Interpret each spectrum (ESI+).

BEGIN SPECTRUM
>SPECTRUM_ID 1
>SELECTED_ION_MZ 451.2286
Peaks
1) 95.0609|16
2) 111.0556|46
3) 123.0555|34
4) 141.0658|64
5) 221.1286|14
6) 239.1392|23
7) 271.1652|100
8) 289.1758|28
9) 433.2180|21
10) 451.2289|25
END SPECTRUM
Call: Ion C19H35N2O10+, likely [M+H]+ of C19H34N2O10; structure open. Confidence 0.76. Collision energy 27.5.
Annotated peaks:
  95.0609: C5H7N2+
  111.0556: C5H7N2O+
  123.0555: C6H7N2O+
  141.0658: C6H9N2O2+
  221.1286: C12H17N2O2+
  239.1392: C12H19N2O3+
  271.1652: C13H23N2O4+
  289.1758: C13H25N2O5+
  433.2180: C19H33N2O9+
  451.2289: precursor

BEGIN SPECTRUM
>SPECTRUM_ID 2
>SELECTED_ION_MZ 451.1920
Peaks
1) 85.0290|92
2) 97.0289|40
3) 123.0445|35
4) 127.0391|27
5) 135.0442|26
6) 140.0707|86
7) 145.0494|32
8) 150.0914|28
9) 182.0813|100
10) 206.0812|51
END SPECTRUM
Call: Ion C18H31N2O11+, likely [M+NH4]+ of C18H27NO11; structure open. Confidence 0.89. Collision energy 27.5.
Annotated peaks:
  85.0290: C4H5O2+
  97.0289: C5H5O2+
  123.0445: C7H7O2+
  127.0391: C6H7O3+
  135.0442: C8H7O2+
  140.0707: C7H10NO2+
  145.0494: C6H9O4+
  150.0914: C9H12NO+
  182.0813: C9H12NO3+
  206.0812: C11H12NO3+

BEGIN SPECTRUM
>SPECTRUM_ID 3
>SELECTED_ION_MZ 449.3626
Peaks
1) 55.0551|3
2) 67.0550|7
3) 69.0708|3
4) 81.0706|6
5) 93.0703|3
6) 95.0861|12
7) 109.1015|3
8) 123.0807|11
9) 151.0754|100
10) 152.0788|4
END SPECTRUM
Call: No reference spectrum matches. Tentative formulas, best first: C28H49O4+, score 0.76. If C28H49O4+: fragments: 151.0754 C9H11O2+, 123.0807 C8H11O+, 95.0861 C7H11+, 81.0706 C6H9+, 67.0550 C5H7+. Collision energy 27.5.

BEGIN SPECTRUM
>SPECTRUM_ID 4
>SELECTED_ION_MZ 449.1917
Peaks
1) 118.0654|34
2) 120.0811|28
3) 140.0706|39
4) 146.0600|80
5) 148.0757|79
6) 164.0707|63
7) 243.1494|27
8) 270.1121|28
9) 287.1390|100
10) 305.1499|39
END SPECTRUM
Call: Best ion formula, uncertain: C22H29N2O8+. Confidence 0.51. Collision energy 27.5.
Annotated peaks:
  118.0654: C8H8N+
  120.0811: C8H10N+
  140.0706: C7H10NO2+
  146.0600: C9H8NO+
  148.0757: C9H10NO+
  164.0707: C9H10NO2+
  243.1494: C15H19N2O+
  270.1121: C16H16NO3+
  287.1390: C16H19N2O3+
  305.1499: C16H21N2O4+

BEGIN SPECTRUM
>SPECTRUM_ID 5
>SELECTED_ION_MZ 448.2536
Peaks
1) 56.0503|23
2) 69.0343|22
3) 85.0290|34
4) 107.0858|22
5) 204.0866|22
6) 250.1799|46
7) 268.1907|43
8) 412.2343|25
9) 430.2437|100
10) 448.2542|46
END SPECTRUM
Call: Best ion formula, uncertain: C21H38NO9+. Confidence 0.81. Collision energy 27.5.
Annotated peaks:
  56.0503: C3H6N+
  69.0343: C4H5O+
  85.0290: C4H5O2+
  107.0858: C8H11+
  204.0866: C8H14NO5+
  250.1799: C15H24NO2+
  268.1907: C15H26NO3+
  412.2343: C21H34NO7+
  430.2437: C21H36NO8+
  448.2542: precursor

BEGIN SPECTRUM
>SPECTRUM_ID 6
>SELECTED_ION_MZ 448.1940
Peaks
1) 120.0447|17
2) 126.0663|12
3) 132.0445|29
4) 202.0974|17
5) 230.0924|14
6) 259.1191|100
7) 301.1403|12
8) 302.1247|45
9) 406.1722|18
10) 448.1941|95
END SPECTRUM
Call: [M+H]+ of C19H25N7O6; best candidate, uncertain: NC1=NC2NCC(CNc3ccc(C(=O)NC(CCC(=O)O)C(=O)O)cc3)NC2C(=O)N1. Likely class: Carboxylic acids and derivatives. Confidence 0.57. Collision energy 27.5.
Annotated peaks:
  120.0447: C7H6NO+
  126.0663: C5H8N3O+
  132.0445: C8H6NO+
  202.0974: C11H12N3O+
  230.0924: C12H12N3O2+
  301.1403: C13H21N2O6+
  302.1247: C14H16N5O3+
  406.1722: C18H24N5O6+
  448.1941: precursor
Ranked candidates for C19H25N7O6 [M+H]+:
  NC1=NC2NCC(CNc3ccc(C(=O)NC(CCC(=O)O)C(=O)O)cc3)NC2C(=O)N1: 0.57
  something else: 0.43

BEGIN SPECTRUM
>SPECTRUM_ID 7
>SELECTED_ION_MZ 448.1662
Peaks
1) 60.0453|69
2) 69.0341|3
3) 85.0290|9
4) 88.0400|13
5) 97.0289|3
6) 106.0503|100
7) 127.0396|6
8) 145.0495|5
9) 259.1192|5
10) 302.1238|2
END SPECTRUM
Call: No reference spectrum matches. Formula: undetermined. Fragments with one fitting formula: 145.0495 C6H9O4+, 127.0396 C6H7O3+, 106.0503 C3H8NO3+, 85.0290 C4H5O2+. Collision energy 27.5.

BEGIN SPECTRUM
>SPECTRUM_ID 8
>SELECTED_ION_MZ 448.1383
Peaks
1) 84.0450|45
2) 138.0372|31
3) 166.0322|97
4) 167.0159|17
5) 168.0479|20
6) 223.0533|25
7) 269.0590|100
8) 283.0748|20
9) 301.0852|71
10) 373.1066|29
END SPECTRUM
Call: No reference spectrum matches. Tentative formulas, best first: C17H26N3O9S+, score 0.38. Losses from the precursor: C2H5NO2 to 373.1066. Fragments with one fitting formula: 84.0450 C4H6NO+. Collision energy 27.5.

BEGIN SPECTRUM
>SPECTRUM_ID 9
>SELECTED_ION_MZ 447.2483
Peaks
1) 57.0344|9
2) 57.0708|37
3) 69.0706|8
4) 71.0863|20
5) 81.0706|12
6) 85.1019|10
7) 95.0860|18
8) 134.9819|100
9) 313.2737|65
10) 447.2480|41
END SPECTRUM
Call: Tentatively CCCCCCCCCCCCCCCC(=O)OCC(O)COP(=O)(O)OC or a related isomer (C20H41O7P, [M+Na]+). Likely class: Glycerophospholipids. Confidence 0.50. Collision energy 27.5.
Annotated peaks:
  57.0344: C3H5O+
  57.0708: C4H9+
  69.0706: C5H9+
  71.0863: C5H11+
  81.0706: C6H9+
  85.1019: C6H13+
  95.0860: C7H11+
  134.9819: CH5NaO4P+
  313.2737: C19H37O3+
  447.2480: precursor
Ranked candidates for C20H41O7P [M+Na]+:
  CCCCCCCCCCCCCCCC(=O)OCC(O)COP(=O)(O)OC: 0.50
  CCCCCCCCCCCCCCCC(=O)OC(CO)COP(=O)(O)OC (in silico): 0.05
  something else: 0.45

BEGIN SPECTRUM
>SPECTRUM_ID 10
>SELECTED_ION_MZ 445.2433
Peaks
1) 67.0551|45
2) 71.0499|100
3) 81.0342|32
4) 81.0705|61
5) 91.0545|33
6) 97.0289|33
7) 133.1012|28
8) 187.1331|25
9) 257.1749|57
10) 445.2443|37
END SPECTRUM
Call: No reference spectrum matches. Formula: undetermined. Fragments with one fitting formula: 133.1012 C10H13+, 97.0289 C5H5O2+, 91.0545 C7H7+. Collision energy 27.5.

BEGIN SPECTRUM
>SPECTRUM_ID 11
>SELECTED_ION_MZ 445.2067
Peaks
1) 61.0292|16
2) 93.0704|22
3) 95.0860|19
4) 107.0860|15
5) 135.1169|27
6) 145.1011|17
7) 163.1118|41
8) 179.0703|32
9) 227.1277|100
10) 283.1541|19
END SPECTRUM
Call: Best ion formula, uncertain: C21H33O10+. Confidence 0.76. Collision energy 27.5.
Annotated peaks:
  61.0292: C2H5O2+
  93.0704: C7H9+
  95.0860: C7H11+
  107.0860: C8H11+
  135.1169: C10H15+
  145.1011: C11H13+
  163.1118: C11H15O+
  179.0703: C10H11O3+
  227.1277: C12H19O4+
  283.1541: C15H23O5+

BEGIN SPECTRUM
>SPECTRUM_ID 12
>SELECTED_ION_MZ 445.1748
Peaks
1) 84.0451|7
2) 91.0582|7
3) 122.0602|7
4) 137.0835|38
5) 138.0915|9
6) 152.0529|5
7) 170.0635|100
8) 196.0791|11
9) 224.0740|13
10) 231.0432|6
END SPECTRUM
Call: Ion C18H29N4O7S+, likely [M+H]+ of C18H28N4O7S; structure open. Confidence 0.77. Collision energy 27.5.
Annotated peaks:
  84.0451: C4H6NO+
  91.0582: C4H11S+
  122.0602: C7H8NO+
  137.0835: C8H11NO+•
  138.0915: C8H12NO+
  152.0529: C8H10NS+
  170.0635: C8H12NOS+
  196.0791: C10H14NOS+
  224.0740: C11H14NO2S+
Ranked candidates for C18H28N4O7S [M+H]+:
  NC(CCC(=O)NC(CSC1CCN2CC=C(CO)C12)C(=O)NCC(=O)O)C(=O)O: 0.20
  something else: 0.80

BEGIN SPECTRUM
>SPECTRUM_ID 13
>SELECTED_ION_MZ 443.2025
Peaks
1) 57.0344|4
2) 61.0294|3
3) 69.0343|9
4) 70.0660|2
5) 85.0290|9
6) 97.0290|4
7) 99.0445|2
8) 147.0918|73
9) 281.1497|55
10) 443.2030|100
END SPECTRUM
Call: Best ion formula, uncertain: C20H31N2O9+. Confidence 0.53. Collision energy 27.5.
Annotated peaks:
  57.0344: C3H5O+
  69.0343: C4H5O+
  85.0290: C4H5O2+
  97.0290: C5H5O2+
  147.0918: C9H11N2+
  281.1497: C14H21N2O4+
  443.2030: precursor

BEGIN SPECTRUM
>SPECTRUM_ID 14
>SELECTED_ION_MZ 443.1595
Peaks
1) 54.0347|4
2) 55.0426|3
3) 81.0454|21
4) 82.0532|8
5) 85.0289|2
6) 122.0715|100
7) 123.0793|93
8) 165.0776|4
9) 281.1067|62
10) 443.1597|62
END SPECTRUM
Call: Best ion formula, uncertain: C18H27N4O7S+. Confidence 0.67. Collision energy 27.5.
Annotated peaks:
  81.0454: C4H5N2+
  122.0715: C6H8N3+
  123.0793: C6H9N3+•
  281.1067: C12H17N4O2S+
  443.1597: precursor
Ranked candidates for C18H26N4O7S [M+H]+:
  Cc1ncc(Cn2c(C)c(CCOC3OC(CO)C(O)C(O)C3O)sc2=O)c(N)n1 (in silico): 0.17
  something else: 0.83

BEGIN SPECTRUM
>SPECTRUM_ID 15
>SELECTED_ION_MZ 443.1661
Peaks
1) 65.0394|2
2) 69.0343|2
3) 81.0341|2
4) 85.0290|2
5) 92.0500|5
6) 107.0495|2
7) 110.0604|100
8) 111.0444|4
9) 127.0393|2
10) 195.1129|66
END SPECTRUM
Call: Best ion formula, uncertain: C19H27N2O10+. Confidence 0.70. Collision energy 27.5.
Annotated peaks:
  92.0500: C6H6N+
  110.0604: C6H8NO+
  195.1129: C10H15N2O2+

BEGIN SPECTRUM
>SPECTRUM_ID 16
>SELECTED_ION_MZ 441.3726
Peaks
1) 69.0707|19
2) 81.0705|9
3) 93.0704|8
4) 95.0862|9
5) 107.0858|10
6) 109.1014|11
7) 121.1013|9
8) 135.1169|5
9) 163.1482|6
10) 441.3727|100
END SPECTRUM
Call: Ion C30H49O2+, likely [M+H]+ of C30H48O2; structure open. Likely class: Prenol lipids. Confidence 0.84. Collision energy 27.5.
Annotated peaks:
  69.0707: C5H9+
  81.0705: C6H9+
  93.0704: C7H9+
  95.0862: C7H11+
  107.0858: C8H11+
  109.1014: C8H13+
  121.1013: C9H13+
  135.1169: C10H15+
  163.1482: C12H19+
  441.3727: precursor
Ranked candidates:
  CC(C)CCCC(C)C1CCC2(C)C3=C(C(=O)CC12C)C1(C)CCC(=O)C(C)(C)C1CC3 as [M+H]+: 0.07
  Protopanaxatriol, CC(C)=CCCC(C)(O)C1CCC2(C)C1C(O)CC1C3(C)CCC(O)C(C)(C)C3C(O)CC12C as [M+H-2H2O]+: 0.04
  something else: 0.89

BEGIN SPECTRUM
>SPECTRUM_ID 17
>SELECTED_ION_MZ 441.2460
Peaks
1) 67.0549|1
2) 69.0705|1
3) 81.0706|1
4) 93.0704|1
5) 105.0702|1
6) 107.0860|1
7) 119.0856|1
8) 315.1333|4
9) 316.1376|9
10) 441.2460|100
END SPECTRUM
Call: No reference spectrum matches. Formula: undetermined. Fragments with one fitting formula: 119.0856 C9H11+, 107.0860 C8H11+, 105.0702 C8H9+, 93.0704 C7H9+, 69.0705 C5H9+. Collision energy 27.5.

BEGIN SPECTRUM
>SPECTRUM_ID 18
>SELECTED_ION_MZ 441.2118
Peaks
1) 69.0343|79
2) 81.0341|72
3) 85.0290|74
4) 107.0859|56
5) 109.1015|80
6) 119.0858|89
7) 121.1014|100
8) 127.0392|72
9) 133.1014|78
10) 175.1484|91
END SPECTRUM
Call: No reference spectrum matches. Formula: undetermined. Fragments with one fitting formula: 133.1014 C10H13+, 127.0392 C6H7O3+, 121.1014 C9H13+, 119.0858 C9H11+, 109.1015 C8H13+, 107.0859 C8H11+, 85.0290 C4H5O2+, 81.0341 C5H5O+. Collision energy 27.5.

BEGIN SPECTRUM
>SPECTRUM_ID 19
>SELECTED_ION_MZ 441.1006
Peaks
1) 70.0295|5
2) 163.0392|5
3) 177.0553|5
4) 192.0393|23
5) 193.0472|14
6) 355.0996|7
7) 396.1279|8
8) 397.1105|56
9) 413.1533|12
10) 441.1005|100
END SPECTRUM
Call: Best ion formula, uncertain: C17H22NaO12+. Confidence 0.61. Collision energy 27.5.
Annotated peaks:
  163.0392: C9H7O3+
  177.0553: C10H9O3+
  192.0393: C8H9NaO4+•
  193.0472: C8H10NaO4+
  355.0996: C14H20NaO9+
  397.1105: C16H22NaO10+
  441.1005: precursor

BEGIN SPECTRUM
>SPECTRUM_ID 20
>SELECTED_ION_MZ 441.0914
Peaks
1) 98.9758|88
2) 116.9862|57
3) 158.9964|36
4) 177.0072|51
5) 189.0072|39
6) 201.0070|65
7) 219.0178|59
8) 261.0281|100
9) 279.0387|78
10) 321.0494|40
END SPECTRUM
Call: Likely metal adduct ion. Confidence 0.61. Collision energy 27.5.

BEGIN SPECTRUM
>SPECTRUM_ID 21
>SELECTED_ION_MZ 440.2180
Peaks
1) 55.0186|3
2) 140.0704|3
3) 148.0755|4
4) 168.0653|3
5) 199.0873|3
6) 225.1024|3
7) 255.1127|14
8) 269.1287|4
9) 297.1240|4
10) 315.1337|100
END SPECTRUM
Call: Best ion formula, uncertain: C24H30N3O5+. Confidence 0.69. Collision energy 27.5.
Annotated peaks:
  148.0755: C9H10NO+
  255.1127: C15H15N2O2+
  297.1240: C17H17N2O3+
  315.1337: C17H19N2O4+

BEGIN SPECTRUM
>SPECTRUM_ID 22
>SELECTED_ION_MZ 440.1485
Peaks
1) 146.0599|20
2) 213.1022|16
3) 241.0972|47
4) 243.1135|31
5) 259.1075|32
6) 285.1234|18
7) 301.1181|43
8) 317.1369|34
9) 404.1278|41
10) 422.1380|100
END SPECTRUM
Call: Ion C19H26N3O7S+, likely [M+H]+ of C19H25N3O7S; structure open. Confidence 0.80. Collision energy 27.5.
Annotated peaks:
  146.0599: C9H8NO+
  213.1022: C13H13N2O+
  241.0972: C14H13N2O2+
  243.1135: C14H15N2O2+
  259.1075: C14H15N2O3+
  285.1234: C16H17N2O3+
  301.1181: C16H17N2O4+
  317.1369: C16H19N3O4+•
  404.1278: C19H22N3O5S+
  422.1380: C19H24N3O6S+

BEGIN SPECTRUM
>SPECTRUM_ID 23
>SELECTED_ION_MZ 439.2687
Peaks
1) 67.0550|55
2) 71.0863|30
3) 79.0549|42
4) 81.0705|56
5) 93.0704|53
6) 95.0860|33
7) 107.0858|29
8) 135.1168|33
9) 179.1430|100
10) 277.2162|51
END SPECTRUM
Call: Best ion formula, uncertain: C24H39O7+. Confidence 0.77. Collision energy 27.5.
Annotated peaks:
  67.0550: C5H7+
  71.0863: C5H11+
  79.0549: C6H7+
  81.0705: C6H9+
  93.0704: C7H9+
  95.0860: C7H11+
  107.0858: C8H11+
  135.1168: C10H15+
  179.1430: C12H19O+
  277.2162: C18H29O2+

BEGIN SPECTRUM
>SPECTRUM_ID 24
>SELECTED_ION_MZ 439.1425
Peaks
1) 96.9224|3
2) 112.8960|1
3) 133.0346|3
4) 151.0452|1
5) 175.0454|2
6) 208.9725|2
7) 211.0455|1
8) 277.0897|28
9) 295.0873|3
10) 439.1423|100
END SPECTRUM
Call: Best ion formula, uncertain: C15H28NaO13+. Confidence 0.64. Collision energy 27.5.
Annotated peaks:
  211.0455: C6H11O8+
  277.0897: C9H18NaO8+
  439.1423: precursor

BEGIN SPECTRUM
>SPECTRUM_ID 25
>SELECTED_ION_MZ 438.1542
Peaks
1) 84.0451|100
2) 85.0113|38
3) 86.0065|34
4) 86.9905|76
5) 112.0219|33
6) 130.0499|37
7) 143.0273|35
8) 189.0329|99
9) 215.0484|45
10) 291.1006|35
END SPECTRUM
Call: Ion C16H28N3O9S+, likely [M+H]+ of C16H27N3O9S; structure open. Confidence 0.77. Collision energy 27.5.
Annotated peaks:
  84.0451: C4H6NO+
  85.0113: C4H5S+
  86.0065: C3H4NS+
  86.9905: C3H3OS+
  112.0219: C5H6NS+
  130.0499: C5H8NO3+
  143.0273: C5H7N2OS+
  215.0484: C8H11N2O3S+
  291.1006: C11H19N2O5S+

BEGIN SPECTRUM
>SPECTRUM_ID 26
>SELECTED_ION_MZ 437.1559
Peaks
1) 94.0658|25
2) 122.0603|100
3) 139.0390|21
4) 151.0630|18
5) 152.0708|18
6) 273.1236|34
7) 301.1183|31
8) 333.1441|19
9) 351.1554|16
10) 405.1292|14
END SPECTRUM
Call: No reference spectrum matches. Tentative formulas, best first: C20H25N2O9+, score 0.63. If right, neutral C20H24N2O9, [M+H]+. If C20H25N2O9+: main product ions: 405.1292 C19H21N2O8+, 351.1554 C17H23N2O6+, 301.1183 C16H17N2O4+, 273.1236 C15H17N2O3+, 152.0708 C8H10NO2+, 139.0390 C7H7O3+, 122.0603 C7H8NO+, 94.0658 C6H8N+. Losses from the precursor: C3H2O3 to 351.1554. Collision energy 27.5.

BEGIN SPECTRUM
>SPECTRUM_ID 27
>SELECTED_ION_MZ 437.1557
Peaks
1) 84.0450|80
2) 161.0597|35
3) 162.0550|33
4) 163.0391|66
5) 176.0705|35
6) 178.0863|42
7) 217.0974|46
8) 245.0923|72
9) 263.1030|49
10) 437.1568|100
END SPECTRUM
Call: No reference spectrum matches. Tentative formulas, best first: C20H25N2O9+, score 0.85. If right, neutral C20H24N2O9, [M+H]+. If C20H25N2O9+: peaks explained: 263.1030 C13H15N2O4+, 245.0923 C13H13N2O3+, 217.0974 C12H13N2O2+, 178.0863 C10H12NO2+, 176.0705 C10H10NO2+, 163.0391 C9H7O3+, 162.0550 C9H8NO2+, 161.0597 C10H9O2+, 84.0450 C4H6NO+. Collision energy 27.5.

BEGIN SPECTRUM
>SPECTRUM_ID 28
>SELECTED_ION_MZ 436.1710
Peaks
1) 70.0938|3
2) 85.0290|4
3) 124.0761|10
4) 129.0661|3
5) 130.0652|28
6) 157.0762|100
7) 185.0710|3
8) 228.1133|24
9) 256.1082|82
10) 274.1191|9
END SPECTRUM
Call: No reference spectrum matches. Tentative formulas, best first: C20H26N3O8+, score 0.66. If right, neutral C20H25N3O8, [M+H]+. If C20H26N3O8+: main product ions: 274.1191 C14H16N3O3+, 256.1082 C14H14N3O2+, 228.1133 C13H14N3O+, 157.0762 C10H9N2+, 130.0652 C9H8N+, 124.0761 C7H10NO+, 85.0290 C4H5O2+. Losses from the precursor: C6H12O6 to 256.1082. Collision energy 27.5.

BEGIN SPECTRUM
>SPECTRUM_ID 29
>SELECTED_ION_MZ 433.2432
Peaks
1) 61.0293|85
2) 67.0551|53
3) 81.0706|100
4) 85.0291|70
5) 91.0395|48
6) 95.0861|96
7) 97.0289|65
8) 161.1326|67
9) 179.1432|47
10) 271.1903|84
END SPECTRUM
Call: Best ion formula, uncertain: C21H37O9+. Confidence 0.63. Collision energy 27.5.
Annotated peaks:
  61.0293: C2H5O2+
  67.0551: C5H7+
  81.0706: C6H9+
  85.0291: C4H5O2+
  91.0395: C3H7O3+
  95.0861: C7H11+
  97.0289: C5H5O2+
  161.1326: C12H17+
  179.1432: C12H19O+
  271.1903: C15H27O4+

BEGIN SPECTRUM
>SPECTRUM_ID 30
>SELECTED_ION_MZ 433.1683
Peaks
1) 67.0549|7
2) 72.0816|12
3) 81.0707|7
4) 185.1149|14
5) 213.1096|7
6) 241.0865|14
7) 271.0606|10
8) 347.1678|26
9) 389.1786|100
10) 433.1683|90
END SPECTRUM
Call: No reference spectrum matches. Formula: undetermined. Losses from the precursor: CO2 to 389.1786, C3H2O3 to 347.1678. Collision energy 27.5.

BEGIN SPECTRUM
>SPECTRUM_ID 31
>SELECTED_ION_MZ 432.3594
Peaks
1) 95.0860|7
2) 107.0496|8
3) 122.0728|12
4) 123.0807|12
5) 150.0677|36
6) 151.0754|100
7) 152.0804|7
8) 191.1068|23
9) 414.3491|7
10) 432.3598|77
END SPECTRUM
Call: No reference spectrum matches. Tentative formulas, best first: C26H46N3O2+, score 0.54. If right, neutral C26H45N3O2, [M+H]+. If C26H46N3O2+: assigned ions: 414.3491 C26H44N3O+, 191.1068 C12H15O2+, 151.0754 C9H11O2+, 123.0807 C8H11O+, 107.0496 C7H7O+, 95.0860 C7H11+. Collision energy 27.5.

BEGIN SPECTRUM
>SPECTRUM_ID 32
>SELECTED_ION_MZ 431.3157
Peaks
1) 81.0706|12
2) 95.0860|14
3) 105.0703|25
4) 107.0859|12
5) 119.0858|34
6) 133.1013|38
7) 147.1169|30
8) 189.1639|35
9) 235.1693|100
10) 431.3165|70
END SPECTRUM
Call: Best ion formula, uncertain: C27H43O4+. Confidence 0.59. Collision energy 27.5.
Annotated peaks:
  81.0706: C6H9+
  95.0860: C7H11+
  105.0703: C8H9+
  107.0859: C8H11+
  119.0858: C9H11+
  133.1013: C10H13+
  147.1169: C11H15+
  189.1639: C14H21+
  235.1693: C15H23O2+
  431.3165: precursor
Ranked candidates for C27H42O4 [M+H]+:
  Eichlerialactone, C=C(C)C1CCC2(C)C(CCC3C(C4(C)CCC(=O)O4)CCC32C)C1(C)CCC(=O)O: 0.18
  something else: 0.82

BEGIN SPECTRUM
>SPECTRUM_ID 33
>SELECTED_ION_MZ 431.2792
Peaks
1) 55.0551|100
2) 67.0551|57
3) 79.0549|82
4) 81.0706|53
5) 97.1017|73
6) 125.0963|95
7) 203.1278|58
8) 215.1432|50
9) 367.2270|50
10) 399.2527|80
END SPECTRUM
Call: Best ion formula, uncertain: C26H39O5+. Confidence 0.63. Collision energy 27.5.
Annotated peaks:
  55.0551: C4H7+
  67.0551: C5H7+
  79.0549: C6H7+
  81.0706: C6H9+
  97.1017: C7H13+
  125.0963: C8H13O+
  203.1278: C10H19O4+
  215.1432: C15H19O+
  367.2270: C24H31O3+
  399.2527: C25H35O4+

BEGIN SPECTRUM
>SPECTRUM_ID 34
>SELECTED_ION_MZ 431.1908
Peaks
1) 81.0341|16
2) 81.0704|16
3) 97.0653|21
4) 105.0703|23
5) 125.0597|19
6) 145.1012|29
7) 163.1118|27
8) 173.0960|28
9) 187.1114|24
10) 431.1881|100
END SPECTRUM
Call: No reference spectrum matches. Formula: undetermined. Fragments with one fitting formula: 173.0960 C12H13O+, 163.1118 C11H15O+, 145.1012 C11H13+, 125.0597 C7H9O2+, 105.0703 C8H9+, 97.0653 C6H9O+, 81.0704 C6H9+, 81.0341 C5H5O+. Collision energy 27.5.

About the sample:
Species named by the depositors: Artocarpus heterophyllus
Mass spectrometer: Q Exactive
Study: Reference metabolome of Artocarpus heterophyllus, several tissues, redundant spectra removed
